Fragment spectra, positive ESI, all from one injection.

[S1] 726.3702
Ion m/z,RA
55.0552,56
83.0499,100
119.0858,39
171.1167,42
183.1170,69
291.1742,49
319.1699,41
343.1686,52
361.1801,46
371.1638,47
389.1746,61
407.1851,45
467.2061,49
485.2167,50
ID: Ion formula probably C36H56NO14+. Energy setting: 27.5.
Fragment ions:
55.0552: C4H7+
83.0499: C5H7O+
119.0858: C9H11+
171.1167: C13H15+
183.1170: C14H15+
291.1742: C21H23O+
319.1699: C22H23O2+
361.1801: C24H25O3+
389.1746: C25H25O4+

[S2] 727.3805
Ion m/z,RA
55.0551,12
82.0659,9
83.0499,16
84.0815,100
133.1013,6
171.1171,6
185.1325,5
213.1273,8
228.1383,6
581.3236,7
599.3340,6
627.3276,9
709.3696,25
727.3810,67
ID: Tentative formulas, best first: C39H55N2O11+ (88% of fragment height). If right, neutral C39H54N2O11, [M+H]+. Under C39H55N2O11+: fragments: 709.3696 C39H53N2O10+, 627.3276 C34H47N2O9+, 599.3340 C33H47N2O8+, 581.3236 C33H45N2O7+, 228.1383 C15H18NO+, 213.1273 C15H17O+, 185.1325 C14H17+, 171.1171 C13H15+, 133.1013 C10H13+, 84.0815 C5H10N+, 83.0499 C5H7O+, 82.0659 C5H8N+, 55.0551 C4H7+. Energy setting: 27.5.

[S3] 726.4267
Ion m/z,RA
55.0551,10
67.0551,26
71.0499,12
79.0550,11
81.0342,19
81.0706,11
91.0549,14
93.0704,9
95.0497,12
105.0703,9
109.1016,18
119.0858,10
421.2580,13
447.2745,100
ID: Small ions: 119.0858 C9H11+, 109.1016 C8H13+, 105.0703 C8H9+, 95.0497 C6H7O+, 93.0704 C7H9+, 91.0549 C7H7+, 81.0706 C6H9+, 81.0342 C5H5O+, 79.0550 C6H7+. Energy setting: 27.5.

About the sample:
Source given for the study: Melia azedarach
Acquired on: Q Exactive
Study: Reference metabolome of Melia azedarach, several tissues, redundant spectra removed
